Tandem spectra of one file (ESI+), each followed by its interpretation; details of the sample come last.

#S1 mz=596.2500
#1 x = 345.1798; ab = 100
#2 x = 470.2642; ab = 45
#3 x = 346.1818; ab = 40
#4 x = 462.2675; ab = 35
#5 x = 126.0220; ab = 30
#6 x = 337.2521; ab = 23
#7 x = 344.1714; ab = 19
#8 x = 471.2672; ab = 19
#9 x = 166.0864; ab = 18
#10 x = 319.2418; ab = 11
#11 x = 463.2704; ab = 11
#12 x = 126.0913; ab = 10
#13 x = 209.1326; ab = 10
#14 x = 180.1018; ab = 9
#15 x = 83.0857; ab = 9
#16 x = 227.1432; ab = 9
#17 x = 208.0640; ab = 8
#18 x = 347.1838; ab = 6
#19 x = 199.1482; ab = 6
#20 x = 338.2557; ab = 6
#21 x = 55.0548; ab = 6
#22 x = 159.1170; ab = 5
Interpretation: Tentatively 3-Sulfocholyltaurine, CC(CCC(=O)NCCS(=O)(=O)O)C1CCC2C3C(O)CC4CC(OS(=O)(=O)O)CCC4(C)C3CC(O)C12C or a related isomer (C26H45NO10S2, [M+H]+). Likely class: Steroids and steroid derivatives. (p = 0.51). Retention 3.2 min.
Peaks: 55.0548 = C4H7+; 83.0857 = C6H11+; 126.0220 = C2H8NO3S+; 126.0913 = C7H12NO+; 159.1170 = C12H15+; 166.0864 = C9H12NO2+; 180.1018 = C10H14NO2+; 199.1482 = C15H19+; 208.0640 = C7H14NO4S+; 209.1326 = C16H17+; 227.1432 = C16H19O+; 319.2418 = C24H31+; 337.2521 = C24H33O+; 462.2675 = C22H40NO9+
Chance of each structure for C26H45NO10S2 [M+H]+: 0.14 3-Sulfocholyltaurine, CC(CCC(=O)NCCS(=O)(=O)O)C1CCC2C3C(O)CC4CC(OS(=O)(=O)O)CCC4(C)C3CC(O)C12C; 0.06 CC(CCC(=O)NCCS(=O)(=O)O)C1CCC2C3C(OS(=O)(=O)O)CC4CC(O)CCC4(C)C3CC(O)C12C; 0.03 CC(CCC(=O)NCCS(=O)(=O)O)C1CCC2C3C(OS(=O)(=O)O)C(O)C4CC(O)CCC4(C)C3CCC12C; 0.77 not listed

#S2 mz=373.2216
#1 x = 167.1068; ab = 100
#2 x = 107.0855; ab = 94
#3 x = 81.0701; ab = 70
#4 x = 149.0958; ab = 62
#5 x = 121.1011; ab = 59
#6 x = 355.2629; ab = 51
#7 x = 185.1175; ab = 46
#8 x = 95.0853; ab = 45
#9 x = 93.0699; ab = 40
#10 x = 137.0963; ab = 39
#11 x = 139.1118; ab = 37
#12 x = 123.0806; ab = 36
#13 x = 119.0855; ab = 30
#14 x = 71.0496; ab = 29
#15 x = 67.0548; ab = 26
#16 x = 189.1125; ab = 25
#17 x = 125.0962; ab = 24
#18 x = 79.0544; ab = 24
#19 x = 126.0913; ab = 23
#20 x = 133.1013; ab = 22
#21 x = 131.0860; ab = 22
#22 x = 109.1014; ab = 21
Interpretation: Ion C19H33O7+, likely [M+H]+ of C19H32O7; structure open. (p = 0.88). Retention 3.2 min.
Peaks: 67.0548 = C5H7+; 71.0496 = C4H7O+; 79.0544 = C6H7+; 81.0701 = C6H9+; 93.0699 = C7H9+; 95.0853 = C7H11+; 107.0855 = C8H11+; 109.1014 = C8H13+; 119.0855 = C9H11+; 121.1011 = C9H13+; 123.0806 = C8H11O+; 125.0962 = C8H13O+; 131.0860 = C10H11+; 133.1013 = C10H13+; 137.0963 = C9H13O+; 139.1118 = C9H15O+; 149.0958 = C10H13O+; 167.1068 = C10H15O2+; 185.1175 = C10H17O3+; 189.1125 = C9H17O4+

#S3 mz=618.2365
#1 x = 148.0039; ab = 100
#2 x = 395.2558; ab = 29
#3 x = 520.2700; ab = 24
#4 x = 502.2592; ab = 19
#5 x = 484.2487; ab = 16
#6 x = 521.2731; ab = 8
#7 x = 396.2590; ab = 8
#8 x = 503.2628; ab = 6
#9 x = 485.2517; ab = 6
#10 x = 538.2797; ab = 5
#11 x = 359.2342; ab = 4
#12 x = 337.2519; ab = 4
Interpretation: Tentatively 3-Sulfocholyltaurine, CC(CCC(=O)NCCS(=O)(=O)O)C1CCC2C3C(O)CC4CC(OS(=O)(=O)O)CCC4(C)C3CC(O)C12C or a related isomer (C26H45NO10S2, [M+Na]+). Likely class: Steroids and steroid derivatives. (p = 0.52). Retention 3.1 min.
Peaks: 520.2700 = C26H43NNaO6S+; 538.2797 = C26H45NNaO7S+
Chance of each structure for C26H45NO10S2 [M+Na]+: 0.14 3-Sulfocholyltaurine, CC(CCC(=O)NCCS(=O)(=O)O)C1CCC2C3C(O)CC4CC(OS(=O)(=O)O)CCC4(C)C3CC(O)C12C; 0.09 CC(CCC(=O)NCCS(=O)(=O)O)C1CCC2C3C(OS(=O)(=O)O)CC4CC(O)CCC4(C)C3CC(O)C12C; 0.07 CC(CCC(=O)NCCS(=O)(=O)O)C1CCC2C3C(OS(=O)(=O)O)C(O)C4CC(O)CCC4(C)C3CCC12C; 0.70 not listed

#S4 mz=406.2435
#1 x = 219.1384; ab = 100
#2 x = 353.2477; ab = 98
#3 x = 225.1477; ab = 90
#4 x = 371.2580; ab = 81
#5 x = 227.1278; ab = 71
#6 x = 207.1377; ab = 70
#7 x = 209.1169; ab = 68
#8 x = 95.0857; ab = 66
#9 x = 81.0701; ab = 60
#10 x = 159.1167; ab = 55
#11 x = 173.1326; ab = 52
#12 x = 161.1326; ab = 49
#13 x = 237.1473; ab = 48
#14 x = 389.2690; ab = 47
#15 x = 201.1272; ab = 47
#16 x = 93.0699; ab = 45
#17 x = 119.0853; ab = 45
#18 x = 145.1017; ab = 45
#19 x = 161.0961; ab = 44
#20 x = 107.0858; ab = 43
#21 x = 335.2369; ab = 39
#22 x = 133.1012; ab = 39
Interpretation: By mass alone: 173.1326 C13H17+, 161.1326 C12H17+, 159.1167 C12H15+, 145.1017 C11H13+, 133.1012 C10H13+, 119.0853 C9H11+, 107.0858 C8H11+, 95.0857 C7H11+, 93.0699 C7H9+, 81.0701 C6H9+. Retention 3.0 min.

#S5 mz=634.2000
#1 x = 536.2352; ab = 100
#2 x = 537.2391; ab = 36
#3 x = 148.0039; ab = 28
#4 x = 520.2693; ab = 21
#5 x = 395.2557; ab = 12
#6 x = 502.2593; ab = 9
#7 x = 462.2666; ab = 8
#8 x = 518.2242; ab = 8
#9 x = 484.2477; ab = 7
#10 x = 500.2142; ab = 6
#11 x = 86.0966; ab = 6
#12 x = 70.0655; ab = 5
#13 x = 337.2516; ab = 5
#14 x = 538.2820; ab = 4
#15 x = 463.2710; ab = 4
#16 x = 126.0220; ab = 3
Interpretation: By mass alone: 86.0966 C5H12N+, 70.0655 C4H8N+. Retention 3.0 min.

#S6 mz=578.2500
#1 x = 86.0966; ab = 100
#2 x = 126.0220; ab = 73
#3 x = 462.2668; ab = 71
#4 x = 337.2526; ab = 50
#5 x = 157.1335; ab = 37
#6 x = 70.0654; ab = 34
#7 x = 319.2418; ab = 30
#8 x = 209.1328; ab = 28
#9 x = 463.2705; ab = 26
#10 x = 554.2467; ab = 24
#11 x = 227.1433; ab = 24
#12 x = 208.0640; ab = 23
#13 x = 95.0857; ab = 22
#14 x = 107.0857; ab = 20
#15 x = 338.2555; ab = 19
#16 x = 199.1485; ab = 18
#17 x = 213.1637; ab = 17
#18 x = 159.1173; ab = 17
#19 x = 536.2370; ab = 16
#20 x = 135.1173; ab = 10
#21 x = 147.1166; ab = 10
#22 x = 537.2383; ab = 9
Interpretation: Tentatively 3-Sulfocholyltaurine, CC(CCC(=O)NCCS(=O)(=O)O)C1CCC2C3C(O)CC4CC(OS(=O)(=O)O)CCC4(C)C3CC(O)C12C or a related isomer (C26H45NO10S2, [M+H-H2O]+). Likely class: Steroids and steroid derivatives. (p = 0.52). Retention 3.2 min.
Peaks: 70.0654 = C4H8N+; 86.0966 = C5H12N+; 95.0857 = C7H11+; 107.0857 = C8H11+; 126.0220 = C2H8NO3S+; 135.1173 = C10H15+; 147.1166 = C11H15+; 159.1173 = C12H15+; 199.1485 = C15H19+; 208.0640 = C7H14NO4S+; 209.1328 = C16H17+; 213.1637 = C16H21+; 227.1433 = C16H19O+; 319.2418 = C24H31+; 337.2526 = C24H33O+; 462.2668 = C22H40NO9+; 536.2370 = C24H42NO8S2+
Chance of each structure: 0.20 3-Sulfocholyltaurine, CC(CCC(=O)NCCS(=O)(=O)O)C1CCC2C3C(O)CC4CC(OS(=O)(=O)O)CCC4(C)C3CC(O)C12C as [M+H-H2O]+; 0.07 CC(CCC(=O)NCCS(=O)(=O)O)C1CCC2C3C(OS(=O)(=O)O)CC4CC(O)CCC4(C)C3CC(O)C12C as [M+H-H2O]+; 0.06 CC(CCC(=O)NCCS(=O)(=O)O)C1CCC2C3C(O)C=C4CC(OS(=O)(=O)O)CCC4(C)C3CCC12C as [M+H]+; 0.67 not listed

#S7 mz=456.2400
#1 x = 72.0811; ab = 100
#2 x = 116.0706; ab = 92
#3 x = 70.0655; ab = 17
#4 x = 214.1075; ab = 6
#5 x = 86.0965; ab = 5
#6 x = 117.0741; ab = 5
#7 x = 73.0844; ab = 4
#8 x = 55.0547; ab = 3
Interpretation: By mass alone: 116.0706 C5H10NO2+, 72.0811 C4H10N+, 70.0655 C4H8N+. Often a marker: 70.0655 (proline immonium); isomers are possible. Tentative formulas, best first: C23H38NO6S+ (score 0.31, explains 89%). Retention 3.0 min.

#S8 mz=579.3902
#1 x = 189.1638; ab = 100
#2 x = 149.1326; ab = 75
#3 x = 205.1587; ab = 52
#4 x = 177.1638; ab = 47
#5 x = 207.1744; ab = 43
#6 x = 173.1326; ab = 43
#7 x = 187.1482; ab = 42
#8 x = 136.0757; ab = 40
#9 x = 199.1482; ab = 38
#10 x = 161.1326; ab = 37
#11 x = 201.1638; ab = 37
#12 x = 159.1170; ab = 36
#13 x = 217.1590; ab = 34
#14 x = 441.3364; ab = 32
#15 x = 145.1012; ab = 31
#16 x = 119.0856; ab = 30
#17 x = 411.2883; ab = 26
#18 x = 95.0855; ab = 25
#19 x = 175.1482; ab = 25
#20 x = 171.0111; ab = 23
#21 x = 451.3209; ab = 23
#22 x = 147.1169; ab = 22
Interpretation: By mass alone: 173.1326 C13H17+, 161.1326 C12H17+, 159.1170 C12H15+, 149.1326 C11H17+, 147.1169 C11H15+, 145.1012 C11H13+, 119.0856 C9H11+, 95.0855 C7H11+. Retention 3.3 min.

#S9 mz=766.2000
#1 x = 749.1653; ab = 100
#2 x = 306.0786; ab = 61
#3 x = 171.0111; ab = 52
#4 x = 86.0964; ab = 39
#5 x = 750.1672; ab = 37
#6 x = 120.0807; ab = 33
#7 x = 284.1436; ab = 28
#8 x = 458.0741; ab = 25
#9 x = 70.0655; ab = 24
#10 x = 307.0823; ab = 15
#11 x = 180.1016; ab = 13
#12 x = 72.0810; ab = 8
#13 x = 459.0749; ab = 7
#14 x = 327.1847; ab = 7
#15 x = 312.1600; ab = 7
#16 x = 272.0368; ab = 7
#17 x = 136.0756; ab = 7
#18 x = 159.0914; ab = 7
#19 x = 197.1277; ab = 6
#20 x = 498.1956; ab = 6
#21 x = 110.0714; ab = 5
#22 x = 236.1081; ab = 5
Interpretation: By mass alone: 159.0914 C10H11N2+, 120.0807 C8H10N+, 86.0964 C5H12N+, 72.0810 C4H10N+, 70.0655 C4H8N+. Often a marker: 120.0807 (phenylalanine immonium), 86.0964 (leucine or isoleucine immonium), 70.0655 (proline immonium); isomers are possible. Retention 3.0 min.

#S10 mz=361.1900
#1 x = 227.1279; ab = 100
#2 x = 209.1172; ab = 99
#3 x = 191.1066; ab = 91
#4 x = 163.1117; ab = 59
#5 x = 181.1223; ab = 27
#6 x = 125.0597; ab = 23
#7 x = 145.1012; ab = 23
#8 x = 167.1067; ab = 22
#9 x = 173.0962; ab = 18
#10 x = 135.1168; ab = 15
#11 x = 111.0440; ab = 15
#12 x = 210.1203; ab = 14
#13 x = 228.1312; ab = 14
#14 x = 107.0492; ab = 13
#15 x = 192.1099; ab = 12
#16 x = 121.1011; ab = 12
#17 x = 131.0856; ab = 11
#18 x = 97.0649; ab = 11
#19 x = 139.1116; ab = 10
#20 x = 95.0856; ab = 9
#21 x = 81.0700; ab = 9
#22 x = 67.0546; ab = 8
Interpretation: By mass alone: 145.1012 C11H13+, 135.1168 C10H15+, 131.0856 C10H11+, 121.1011 C9H13+, 95.0856 C7H11+, 81.0700 C6H9+, 67.0546 C5H7+. Retention 3.0 min.

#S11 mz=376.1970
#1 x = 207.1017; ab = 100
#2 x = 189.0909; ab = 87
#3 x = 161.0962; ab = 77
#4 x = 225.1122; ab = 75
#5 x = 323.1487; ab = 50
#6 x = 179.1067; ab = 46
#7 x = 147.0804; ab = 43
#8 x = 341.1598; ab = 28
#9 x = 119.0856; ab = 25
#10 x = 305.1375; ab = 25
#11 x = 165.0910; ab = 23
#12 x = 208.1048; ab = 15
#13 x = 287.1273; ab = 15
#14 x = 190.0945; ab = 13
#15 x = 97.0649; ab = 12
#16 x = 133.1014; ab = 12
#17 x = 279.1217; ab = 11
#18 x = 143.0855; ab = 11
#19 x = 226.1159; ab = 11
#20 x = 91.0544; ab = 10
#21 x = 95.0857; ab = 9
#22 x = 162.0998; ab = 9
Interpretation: Tentative composition C17H30NO8+. (p = 0.69). Retention 3.0 min.
Peaks: 91.0544 = C7H7+; 95.0857 = C7H11+; 97.0649 = C6H9O+; 119.0856 = C9H11+; 133.1014 = C10H13+; 143.0855 = C11H11+; 147.0804 = C10H11O+; 161.0962 = C11H13O+; 165.0910 = C10H13O2+; 179.1067 = C11H15O2+; 189.0909 = C12H13O2+; 225.1122 = C12H17O4+; 279.1217 = C15H19O5+; 287.1273 = C17H19O4+; 305.1375 = C17H21O5+; 323.1487 = C17H23O6+; 341.1598 = C17H25O7+

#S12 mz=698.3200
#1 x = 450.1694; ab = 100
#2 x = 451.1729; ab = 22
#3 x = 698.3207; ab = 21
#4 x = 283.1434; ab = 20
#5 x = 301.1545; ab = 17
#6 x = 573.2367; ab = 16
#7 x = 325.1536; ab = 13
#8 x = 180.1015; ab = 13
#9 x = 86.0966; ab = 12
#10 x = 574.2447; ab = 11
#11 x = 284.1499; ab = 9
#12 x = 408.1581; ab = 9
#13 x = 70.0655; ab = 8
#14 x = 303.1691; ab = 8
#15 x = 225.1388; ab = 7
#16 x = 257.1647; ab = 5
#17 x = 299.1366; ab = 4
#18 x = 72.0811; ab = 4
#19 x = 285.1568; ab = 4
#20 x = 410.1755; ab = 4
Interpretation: Ion C35H48N5O8S+, likely [M+H]+ of C35H47N5O8S; structure open. Likely class: Tetrapyrroles and derivatives. (p = 0.84). Retention 3.1 min.
Peaks: 70.0655 = C4H8N+; 86.0966 = C5H12N+; 180.1015 = C10H14NO2+; 257.1647 = C16H21N2O+; 450.1694 = C21H28N3O6S+; 573.2367 = C28H37N4O7S+; 698.3207 = precursor

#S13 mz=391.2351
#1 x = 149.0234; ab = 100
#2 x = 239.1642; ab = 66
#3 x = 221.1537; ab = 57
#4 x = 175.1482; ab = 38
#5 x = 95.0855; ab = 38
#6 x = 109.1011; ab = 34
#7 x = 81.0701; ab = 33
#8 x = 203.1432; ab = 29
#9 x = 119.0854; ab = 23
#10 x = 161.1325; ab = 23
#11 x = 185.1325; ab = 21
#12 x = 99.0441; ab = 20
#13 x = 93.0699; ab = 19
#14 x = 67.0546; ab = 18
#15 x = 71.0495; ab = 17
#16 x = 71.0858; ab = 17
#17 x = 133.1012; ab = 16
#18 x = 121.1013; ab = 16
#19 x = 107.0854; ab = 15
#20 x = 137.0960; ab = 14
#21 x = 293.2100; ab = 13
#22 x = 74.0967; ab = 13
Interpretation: Ion C19H35O8+, likely [M+H]+ of C19H34O8; structure open. (p = 0.78). Retention 3.0 min.
Peaks: 67.0546 = C5H7+; 71.0495 = C4H7O+; 71.0858 = C5H11+; 81.0701 = C6H9+; 93.0699 = C7H9+; 95.0855 = C7H11+; 99.0441 = C5H7O2+; 107.0854 = C8H11+; 109.1011 = C8H13+; 119.0854 = C9H11+; 121.1013 = C9H13+; 133.1012 = C10H13+; 137.0960 = C9H13O+; 149.0234 = C8H5O3+; 161.1325 = C12H17+; 175.1482 = C13H19+; 185.1325 = C14H17+; 203.1432 = C14H19O+; 239.1642 = C14H23O3+; 293.2100 = C18H29O3+

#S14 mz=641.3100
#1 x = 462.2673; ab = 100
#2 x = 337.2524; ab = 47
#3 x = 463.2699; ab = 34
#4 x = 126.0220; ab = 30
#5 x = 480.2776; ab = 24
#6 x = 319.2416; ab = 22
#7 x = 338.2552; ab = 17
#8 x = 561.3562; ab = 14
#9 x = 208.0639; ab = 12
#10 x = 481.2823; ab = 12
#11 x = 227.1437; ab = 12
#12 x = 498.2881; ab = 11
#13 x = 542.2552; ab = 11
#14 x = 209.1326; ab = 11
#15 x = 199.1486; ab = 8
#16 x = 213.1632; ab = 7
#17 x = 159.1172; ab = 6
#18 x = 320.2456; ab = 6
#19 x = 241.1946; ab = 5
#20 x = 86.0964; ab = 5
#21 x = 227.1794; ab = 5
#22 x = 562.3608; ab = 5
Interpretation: Losses from the precursor: SO3 to 561.3562. By mass alone: 159.1172 C12H15+. Retention 3.0 min.

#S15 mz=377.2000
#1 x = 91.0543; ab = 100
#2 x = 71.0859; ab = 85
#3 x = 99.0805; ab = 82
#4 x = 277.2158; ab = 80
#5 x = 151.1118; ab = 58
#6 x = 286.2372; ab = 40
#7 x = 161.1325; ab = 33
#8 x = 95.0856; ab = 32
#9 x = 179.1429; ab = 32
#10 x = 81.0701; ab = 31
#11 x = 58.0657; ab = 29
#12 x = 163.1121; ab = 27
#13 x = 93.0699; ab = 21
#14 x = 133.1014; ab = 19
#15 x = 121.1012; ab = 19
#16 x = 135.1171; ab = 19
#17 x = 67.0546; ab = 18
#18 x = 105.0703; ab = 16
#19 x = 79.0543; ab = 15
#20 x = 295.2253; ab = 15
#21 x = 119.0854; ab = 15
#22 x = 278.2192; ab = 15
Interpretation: By mass alone: 161.1325 C12H17+, 135.1171 C10H15+, 133.1014 C10H13+, 121.1012 C9H13+, 119.0854 C9H11+, 105.0703 C8H9+, 95.0856 C7H11+, 93.0699 C7H9+, 91.0543 C7H7+, 81.0701 C6H9+, 79.0543 C6H7+, 71.0859 C5H11+, 67.0546 C5H7+, 58.0657 C3H8N+. Often a marker: 91.0543 (benzyl or tropylium); isomers are possible. Tentative formulas, best first: C19H29N4O2S+ (score 0.09, explains 95%). Retention 3.3 min.

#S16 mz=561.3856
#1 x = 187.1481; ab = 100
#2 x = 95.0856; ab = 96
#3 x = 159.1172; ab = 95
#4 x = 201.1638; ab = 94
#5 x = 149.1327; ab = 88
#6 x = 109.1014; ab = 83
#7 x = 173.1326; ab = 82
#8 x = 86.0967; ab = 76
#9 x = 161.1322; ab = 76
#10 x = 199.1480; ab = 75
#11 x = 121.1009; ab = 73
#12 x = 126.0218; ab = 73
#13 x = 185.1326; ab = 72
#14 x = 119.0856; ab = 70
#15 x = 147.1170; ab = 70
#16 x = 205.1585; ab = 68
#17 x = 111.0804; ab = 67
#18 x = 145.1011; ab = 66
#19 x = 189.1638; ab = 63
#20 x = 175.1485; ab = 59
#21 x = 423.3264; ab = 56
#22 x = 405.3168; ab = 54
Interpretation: By mass alone: 173.1326 C13H17+, 161.1322 C12H17+, 159.1172 C12H15+, 149.1327 C11H17+, 147.1170 C11H15+, 145.1011 C11H13+, 121.1009 C9H13+, 119.0856 C9H11+, 109.1014 C8H13+, 95.0856 C7H11+, 86.0967 C5H12N+. Often a marker: 86.0967 (leucine or isoleucine immonium); isomers are possible. Retention 3.3 min.

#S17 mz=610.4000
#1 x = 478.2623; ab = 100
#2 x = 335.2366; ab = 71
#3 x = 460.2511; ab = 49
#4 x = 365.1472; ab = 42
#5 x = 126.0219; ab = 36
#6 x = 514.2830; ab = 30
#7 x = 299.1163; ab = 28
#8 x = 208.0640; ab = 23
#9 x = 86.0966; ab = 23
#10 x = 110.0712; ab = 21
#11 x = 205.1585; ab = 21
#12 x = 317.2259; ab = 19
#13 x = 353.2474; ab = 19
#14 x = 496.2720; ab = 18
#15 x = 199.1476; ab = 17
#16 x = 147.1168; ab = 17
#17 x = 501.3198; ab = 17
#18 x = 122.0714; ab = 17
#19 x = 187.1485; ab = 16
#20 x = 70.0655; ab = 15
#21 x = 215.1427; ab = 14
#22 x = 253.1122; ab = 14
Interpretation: By mass alone: 147.1168 C11H15+, 86.0966 C5H12N+, 70.0655 C4H8N+. Often a marker: 86.0966 (leucine or isoleucine immonium); isomers are possible. Retention 3.2 min.

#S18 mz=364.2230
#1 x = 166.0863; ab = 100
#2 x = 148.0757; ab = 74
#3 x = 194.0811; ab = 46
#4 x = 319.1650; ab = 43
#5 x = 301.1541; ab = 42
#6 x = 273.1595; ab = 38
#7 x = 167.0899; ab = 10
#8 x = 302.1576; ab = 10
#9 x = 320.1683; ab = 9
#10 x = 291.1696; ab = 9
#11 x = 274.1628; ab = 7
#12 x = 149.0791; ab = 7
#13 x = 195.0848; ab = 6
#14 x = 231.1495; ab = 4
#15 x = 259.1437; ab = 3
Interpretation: Losses from the precursor: C2H7N to 319.1650, C3H9NO2 to 273.1595. Tentative formulas, best first: C19H30N3O4+ (score 0.38, explains 83%). Retention 3.0 min.

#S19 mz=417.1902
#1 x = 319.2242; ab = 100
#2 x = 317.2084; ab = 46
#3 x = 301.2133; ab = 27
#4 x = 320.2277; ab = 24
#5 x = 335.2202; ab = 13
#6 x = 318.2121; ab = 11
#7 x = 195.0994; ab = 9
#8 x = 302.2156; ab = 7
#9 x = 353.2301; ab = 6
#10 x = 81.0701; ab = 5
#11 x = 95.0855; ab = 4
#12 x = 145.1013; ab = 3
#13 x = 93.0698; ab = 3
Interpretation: Tentative composition C18H34NaO7S+. (p = 0.66). Retention 3.2 min.
Peaks: 81.0701 = C6H9+; 95.0855 = C7H11+; 195.0994 = C9H16NaO3+; 319.2242 = C18H32NaO3+; 335.2202 = C18H32NaO4+; 353.2301 = C18H34NaO5+
Chance of each structure for C18H34O7S [M+Na]+: 0.08 8-(3-octyloxiran-2-yl)-8-sulfooctaneperoxoic acid, CCCCCCCCC1OC1C(CCCCCCC(=O)OO)S(=O)(=O)O; 0.07 9-(3-heptyloxiran-2-yl)-9-sulfononaneperoxoic acid, CCCCCCCC1OC1C(CCCCCCCC(=O)OO)S(=O)(=O)O; 0.06 10-hydroxy-11-(3-pentyloxiran-2-yl)-9-sulfoundecanoic acid, CCCCCC1OC1CC(O)C(CCCCCCCC(=O)O)S(=O)(=O)O; 0.79 not listed

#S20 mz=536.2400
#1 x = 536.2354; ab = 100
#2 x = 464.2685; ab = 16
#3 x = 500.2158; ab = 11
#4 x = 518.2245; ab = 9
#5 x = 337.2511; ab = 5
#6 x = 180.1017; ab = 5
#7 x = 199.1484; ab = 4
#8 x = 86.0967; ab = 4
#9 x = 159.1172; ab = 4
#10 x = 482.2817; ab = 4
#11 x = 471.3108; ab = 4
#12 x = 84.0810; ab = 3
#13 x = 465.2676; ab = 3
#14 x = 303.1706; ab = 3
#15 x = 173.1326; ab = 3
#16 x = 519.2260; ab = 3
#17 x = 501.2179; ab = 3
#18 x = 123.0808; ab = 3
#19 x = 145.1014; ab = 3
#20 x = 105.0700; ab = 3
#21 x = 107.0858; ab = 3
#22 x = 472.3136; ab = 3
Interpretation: By mass alone: 173.1326 C13H17+, 159.1172 C12H15+, 145.1014 C11H13+, 123.0808 C8H11O+, 107.0858 C8H11+, 105.0700 C8H9+, 86.0967 C5H12N+, 84.0810 C5H10N+. Often a marker: 86.0967 (leucine or isoleucine immonium), 84.0810 (lysine or pipecolate immonium); isomers are possible. Retention 3.1 min.

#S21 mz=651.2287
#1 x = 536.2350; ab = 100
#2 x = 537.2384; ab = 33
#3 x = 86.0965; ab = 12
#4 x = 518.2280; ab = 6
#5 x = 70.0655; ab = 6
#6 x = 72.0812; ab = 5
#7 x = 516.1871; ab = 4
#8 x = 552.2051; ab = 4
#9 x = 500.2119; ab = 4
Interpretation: By mass alone: 86.0965 C5H12N+, 72.0812 C4H10N+, 70.0655 C4H8N+. Retention 3.0 min.

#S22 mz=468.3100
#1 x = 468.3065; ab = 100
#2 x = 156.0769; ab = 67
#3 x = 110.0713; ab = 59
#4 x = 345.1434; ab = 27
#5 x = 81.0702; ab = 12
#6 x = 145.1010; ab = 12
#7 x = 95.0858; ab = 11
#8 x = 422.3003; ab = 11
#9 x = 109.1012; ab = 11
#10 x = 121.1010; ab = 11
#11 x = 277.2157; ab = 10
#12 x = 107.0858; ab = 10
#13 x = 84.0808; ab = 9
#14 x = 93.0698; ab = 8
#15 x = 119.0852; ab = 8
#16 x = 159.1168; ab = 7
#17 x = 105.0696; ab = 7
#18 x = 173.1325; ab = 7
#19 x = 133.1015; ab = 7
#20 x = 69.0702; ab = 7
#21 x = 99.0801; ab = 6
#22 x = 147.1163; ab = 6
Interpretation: Tentative composition C24H42N3O6+. This scan alone may not settle the call. (p = 0.73). Retention 3.2 min.
Peaks: 69.0702 = C5H9+; 81.0702 = C6H9+; 84.0808 = C5H10N+; 93.0698 = C7H9+; 95.0858 = C7H11+; 99.0801 = C6H11O+; 105.0696 = C8H9+; 107.0858 = C8H11+; 109.1012 = C8H13+; 110.0713 = C5H8N3+; 119.0852 = C9H11+; 121.1010 = C9H13+; 133.1015 = C10H13+; 145.1010 = C11H13+; 147.1163 = C11H15+; 156.0769 = C6H10N3O2+; 159.1168 = C12H15+; 173.1325 = C13H17+; 277.2157 = C18H29O2+; 422.3003 = C23H40N3O4+; 468.3065 = precursor

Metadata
Source: Mus musculus
Mass spectrometer: Q Exactive
Preparation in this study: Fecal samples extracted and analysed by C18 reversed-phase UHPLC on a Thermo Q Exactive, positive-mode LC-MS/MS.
Study design: Fecal metabolomics of mice subjected to sleep disruption compared with undisturbed controls. Mice on regular chow or high-fat diet were sampled before sleep disruption and 2 and 4 days after it began.
Medium: high-fat diet
Time: day 4 of sleep disruption
Method: C18 RP UHPLC, Q Exactive, positive mode
Material: feces
Treatment: sleep disruption
Latitude and longitude as deposited: 42.06 N, 87.67 W
Strain: C57BL/6N
Dataset: ONR MouseStudy
Accession: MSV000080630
